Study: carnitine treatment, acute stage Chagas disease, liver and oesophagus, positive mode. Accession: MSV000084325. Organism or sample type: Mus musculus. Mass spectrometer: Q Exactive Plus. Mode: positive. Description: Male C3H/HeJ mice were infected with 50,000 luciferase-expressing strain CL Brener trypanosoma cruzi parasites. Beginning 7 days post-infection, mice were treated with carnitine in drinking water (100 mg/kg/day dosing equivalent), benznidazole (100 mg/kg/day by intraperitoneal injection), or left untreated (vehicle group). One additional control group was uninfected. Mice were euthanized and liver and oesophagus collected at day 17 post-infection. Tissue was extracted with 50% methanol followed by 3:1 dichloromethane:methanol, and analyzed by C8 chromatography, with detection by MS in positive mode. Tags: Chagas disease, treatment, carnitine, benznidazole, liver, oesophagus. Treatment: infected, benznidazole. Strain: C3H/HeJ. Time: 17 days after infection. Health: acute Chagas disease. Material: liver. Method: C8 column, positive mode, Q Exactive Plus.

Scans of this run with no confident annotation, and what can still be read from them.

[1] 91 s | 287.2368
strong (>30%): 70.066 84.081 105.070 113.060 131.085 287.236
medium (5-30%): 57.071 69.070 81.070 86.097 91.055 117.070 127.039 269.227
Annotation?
Precursor loses H2O to 269.227. By mass alone: 131.085 C10H11+, 117.070 C9H9+, 105.070 C8H9+, 91.055 C7H7+, 86.097 C5H12N+, 84.081 C5H10N+, 81.070 C6H9+, 70.066 C4H8N+, 69.070 C5H9+, 57.071 C4H9+. Formula: undetermined. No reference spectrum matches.

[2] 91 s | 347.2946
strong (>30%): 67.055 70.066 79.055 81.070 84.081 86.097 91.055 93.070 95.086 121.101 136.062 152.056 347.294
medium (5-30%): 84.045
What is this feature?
By mass alone: 121.101 C9H13+, 95.086 C7H11+, 93.070 C7H9+, 91.055 C7H7+, 86.097 C5H12N+, 84.081 C5H10N+, 84.045 C4H6NO+, 81.070 C6H9+, 79.055 C6H7+, 70.066 C4H8N+, 67.055 C5H7+. Formula: undetermined. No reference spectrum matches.

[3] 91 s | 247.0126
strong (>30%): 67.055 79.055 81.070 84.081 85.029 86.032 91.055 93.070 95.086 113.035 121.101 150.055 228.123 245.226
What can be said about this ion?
By mass alone: 113.035 C4H5N2O2+, 85.029 C4H5O2+, 67.055 C5H7+. Formula: undetermined. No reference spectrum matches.

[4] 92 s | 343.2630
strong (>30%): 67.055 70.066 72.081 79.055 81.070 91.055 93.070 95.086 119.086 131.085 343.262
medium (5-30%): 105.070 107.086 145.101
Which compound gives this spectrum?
By mass alone: 145.101 C11H13+, 131.085 C10H11+, 119.086 C9H11+, 107.086 C8H11+, 105.070 C8H9+, 95.086 C7H11+, 93.070 C7H9+, 91.055 C7H7+, 81.070 C6H9+, 79.055 C6H7+, 72.081 C4H10N+, 70.066 C4H8N+, 67.055 C5H7+. Formula: undetermined. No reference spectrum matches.

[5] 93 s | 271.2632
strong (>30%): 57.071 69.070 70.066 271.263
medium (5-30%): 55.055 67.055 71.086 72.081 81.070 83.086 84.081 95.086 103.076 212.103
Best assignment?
By mass alone: 103.076 C5H11O2+, 83.086 C6H11+, 71.086 C5H11+, 70.066 C4H8N+, 69.070 C5H9+, 67.055 C5H7+, 57.071 C4H9+, 55.055 C4H7+. Formula: undetermined. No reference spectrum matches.

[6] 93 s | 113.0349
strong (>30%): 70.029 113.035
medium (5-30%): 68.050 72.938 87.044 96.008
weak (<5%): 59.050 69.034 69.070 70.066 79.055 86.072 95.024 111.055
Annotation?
Tentatively Uracil, O=c1cc[nH]c(=O)[nH]1 (C4H4N2O2, [M+H]+). Class: Diazines.
Candidates for C4H4N2O2 [M+H]+, with the chance of each: Uracil, O=c1cc[nH]c(=O)[nH]1, p=0.57 | none of these, p=0.43
Peak assignments: 113.035 C4H5N2O2+ precursor | 96.008 C4H2NO2+ | 95.024 C4H3N2O+ | 70.029 C3H4NO+

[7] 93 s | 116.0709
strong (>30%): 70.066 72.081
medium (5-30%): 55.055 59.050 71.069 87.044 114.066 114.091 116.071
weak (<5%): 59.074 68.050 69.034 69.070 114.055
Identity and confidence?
Tentatively Proline, O=C(O)C1CCCN1 (C5H9NO2, [M+H]+). Class: Carboxylic acids and derivatives.
Candidates for C5H9NO2 [M+H]+, with the chance of each: Proline, O=C(O)C1CCCN1, p=0.68 | 2-imino-3-methylbutanoic acid, CC(C)C(=N)C(=O)O, p=0.04 | 2-(prop-1-enylamino)acetic acid, CC=CNCC(=O)O, p=0.03 | none of these, p=0.25
Peak assignments: 116.071 C5H10NO2+ precursor | 87.044 C4H7O2+ | 72.081 C4H10N+ | 70.066 C4H8N+ | 59.050 C3H7O+ | 55.055 C4H7+

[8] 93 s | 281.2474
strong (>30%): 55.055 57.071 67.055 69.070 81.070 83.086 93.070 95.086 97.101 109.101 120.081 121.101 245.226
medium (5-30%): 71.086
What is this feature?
By mass alone: 121.101 C9H13+, 109.101 C8H13+, 97.101 C7H13+, 95.086 C7H11+, 93.070 C7H9+, 83.086 C6H11+, 81.070 C6H9+, 71.086 C5H11+, 69.070 C5H9+, 67.055 C5H7+, 57.071 C4H9+, 55.055 C4H7+. Formula: undetermined. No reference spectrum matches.

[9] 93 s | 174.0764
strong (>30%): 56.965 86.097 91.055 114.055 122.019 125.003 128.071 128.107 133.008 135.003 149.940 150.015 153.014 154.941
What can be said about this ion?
Composition C7H12NO4+; not identified further. This scan alone may not settle the call. Much of the strong signal is not assigned to this ion.

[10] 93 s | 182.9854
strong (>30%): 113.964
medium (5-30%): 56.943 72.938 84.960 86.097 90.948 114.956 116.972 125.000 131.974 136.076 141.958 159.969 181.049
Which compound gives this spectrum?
Likely iron adduct ion: FeC5H7N2O2+.

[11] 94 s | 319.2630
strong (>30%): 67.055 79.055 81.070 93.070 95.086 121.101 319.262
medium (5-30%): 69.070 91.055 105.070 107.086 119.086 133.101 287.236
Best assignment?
By mass alone: 133.101 C10H13+, 121.101 C9H13+, 119.086 C9H11+, 107.086 C8H11+, 105.070 C8H9+, 95.086 C7H11+, 93.070 C7H9+, 91.055 C7H7+, 81.070 C6H9+, 79.055 C6H7+, 69.070 C5H9+, 67.055 C5H7+. Formula: undetermined. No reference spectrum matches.

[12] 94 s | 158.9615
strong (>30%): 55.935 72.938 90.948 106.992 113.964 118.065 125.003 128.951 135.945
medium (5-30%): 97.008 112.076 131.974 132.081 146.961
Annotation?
Reads as inorganic or metal-containing ion.

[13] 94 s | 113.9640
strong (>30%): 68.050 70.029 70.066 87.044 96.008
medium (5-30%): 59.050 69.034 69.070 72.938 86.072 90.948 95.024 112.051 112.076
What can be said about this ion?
Likely iron adduct ion: FeC2H4NO+. This scan alone may not settle the call.

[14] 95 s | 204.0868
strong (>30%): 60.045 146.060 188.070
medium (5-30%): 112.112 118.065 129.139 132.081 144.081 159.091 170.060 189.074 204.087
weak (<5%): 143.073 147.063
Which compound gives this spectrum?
Composition C8H14NO5+; not identified further. This scan alone may not settle the call. Much of the strong signal is not assigned to this ion.

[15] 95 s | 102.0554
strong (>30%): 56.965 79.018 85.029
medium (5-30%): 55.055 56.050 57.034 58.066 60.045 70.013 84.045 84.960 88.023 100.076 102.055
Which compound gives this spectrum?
Likely formula C4H7NO2 ([M+H]+, ion C4H8NO2+).
Candidates for C4H7NO2 [M+H]+, with the chance of each: Acetoacetamide, CC(=O)CC(N)=O, p=0.24 | none of these, p=0.76
Peak assignments: 102.055 C4H8NO2+ precursor | 85.029 C4H5O2+ | 84.045 C4H6NO+ | 60.045 C2H6NO+ | 58.066 C3H8N+ | 57.034 C3H5O+ | 56.050 C3H6N+

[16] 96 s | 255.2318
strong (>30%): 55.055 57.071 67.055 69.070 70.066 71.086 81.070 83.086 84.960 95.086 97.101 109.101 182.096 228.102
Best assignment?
By mass alone: 109.101 C8H13+, 97.101 C7H13+, 95.086 C7H11+, 83.086 C6H11+, 81.070 C6H9+, 71.086 C5H11+, 69.070 C5H9+, 67.055 C5H7+, 57.071 C4H9+, 55.055 C4H7+. Formula: undetermined. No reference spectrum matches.

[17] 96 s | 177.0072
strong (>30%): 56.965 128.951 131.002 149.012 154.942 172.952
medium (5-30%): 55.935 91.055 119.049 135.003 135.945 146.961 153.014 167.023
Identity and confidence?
Likely iron adduct ion: FeC2H9N4O2+.

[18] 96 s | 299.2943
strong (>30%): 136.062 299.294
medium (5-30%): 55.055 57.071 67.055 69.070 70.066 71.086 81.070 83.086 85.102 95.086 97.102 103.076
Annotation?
Likely formula C19H38O2 ([M+H]+, ion C19H39O2+).

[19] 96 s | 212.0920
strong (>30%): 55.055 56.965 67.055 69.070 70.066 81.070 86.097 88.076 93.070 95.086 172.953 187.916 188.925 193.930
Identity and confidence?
Best ion formula, uncertain: C10H14NO4+. This scan alone may not settle the call.
Peak assignments: 95.086 C7H11+ | 93.070 C7H9+ | 88.076 C4H10NO+ | 81.070 C6H9+ | 70.066 C4H8N+ | 69.070 C5H9+ | 67.055 C5H7+ | 55.055 C4H7+

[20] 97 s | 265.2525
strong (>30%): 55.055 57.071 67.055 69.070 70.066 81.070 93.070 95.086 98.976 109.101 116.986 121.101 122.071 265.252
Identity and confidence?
By mass alone: 121.101 C9H13+, 109.101 C8H13+, 95.086 C7H11+, 93.070 C7H9+, 81.070 C6H9+, 69.070 C5H9+, 67.055 C5H7+, 57.071 C4H9+, 55.055 C4H7+. Formula: undetermined. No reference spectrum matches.

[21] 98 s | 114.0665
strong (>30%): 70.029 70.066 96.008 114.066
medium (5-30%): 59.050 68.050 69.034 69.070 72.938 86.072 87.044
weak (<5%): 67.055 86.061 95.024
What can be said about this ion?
Best ion formula, uncertain: C4H8N3O+.

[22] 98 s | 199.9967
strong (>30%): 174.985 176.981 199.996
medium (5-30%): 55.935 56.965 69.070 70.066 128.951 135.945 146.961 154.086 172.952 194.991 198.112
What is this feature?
Likely iron adduct ion: FeC2H9N4O2Na+.

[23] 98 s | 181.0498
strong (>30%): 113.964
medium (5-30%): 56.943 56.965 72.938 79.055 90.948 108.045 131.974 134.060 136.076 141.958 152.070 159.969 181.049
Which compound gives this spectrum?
Best ion formula, uncertain: C9H9O4+. The call may need more than this one scan. Much of the strong signal is not assigned to this ion.

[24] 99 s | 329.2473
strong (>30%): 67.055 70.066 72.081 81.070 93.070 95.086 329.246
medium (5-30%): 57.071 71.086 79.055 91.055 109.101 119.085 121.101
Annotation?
By mass alone: 121.101 C9H13+, 119.085 C9H11+, 109.101 C8H13+, 95.086 C7H11+, 93.070 C7H9+, 91.055 C7H7+, 81.070 C6H9+, 79.055 C6H7+, 72.081 C4H10N+, 71.086 C5H11+, 70.066 C4H8N+, 67.055 C5H7+, 57.071 C4H9+. Formula: undetermined. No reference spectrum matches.

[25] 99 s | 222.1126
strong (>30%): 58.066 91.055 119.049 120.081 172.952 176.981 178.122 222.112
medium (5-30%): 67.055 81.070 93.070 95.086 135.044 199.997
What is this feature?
Composition C12H16NO3+; not identified further. This scan alone may not settle the call.
Peak assignments: 222.112 C12H16NO3+ precursor | 178.122 C11H16NO+ | 135.044 C8H7O2+ | 120.081 C8H10N+ | 119.049 C8H7O+ | 95.086 C7H11+ | 93.070 C7H9+ | 91.055 C7H7+ | 81.070 C6H9+ | 67.055 C5H7+ | 58.066 C3H8N+

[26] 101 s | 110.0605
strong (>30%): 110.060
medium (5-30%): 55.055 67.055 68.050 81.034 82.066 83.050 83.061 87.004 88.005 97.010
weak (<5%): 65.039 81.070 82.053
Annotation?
Best ion formula, uncertain: C6H8NO+. This scan alone may not settle the call.
Peak assignments: 110.060 C6H8NO+ precursor | 83.050 C5H7O+ | 82.066 C5H8N+ | 81.034 C5H5O+ | 68.050 C4H6N+ | 67.055 C5H7+ | 65.039 C5H5+ | 55.055 C4H7+

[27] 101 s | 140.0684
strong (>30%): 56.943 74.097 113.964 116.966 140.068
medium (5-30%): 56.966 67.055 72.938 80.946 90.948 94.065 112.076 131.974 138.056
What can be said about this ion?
Reads as inorganic or metal-containing ion. This scan alone may not settle the call.

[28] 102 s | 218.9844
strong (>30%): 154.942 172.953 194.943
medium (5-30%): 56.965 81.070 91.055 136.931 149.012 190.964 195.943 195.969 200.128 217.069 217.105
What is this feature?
Formula: undetermined. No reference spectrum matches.

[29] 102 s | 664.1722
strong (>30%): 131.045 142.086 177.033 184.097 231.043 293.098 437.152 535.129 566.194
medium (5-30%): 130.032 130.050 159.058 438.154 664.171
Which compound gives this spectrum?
By mass alone: 130.050 C5H8NO3+. Formula: undetermined. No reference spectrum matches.
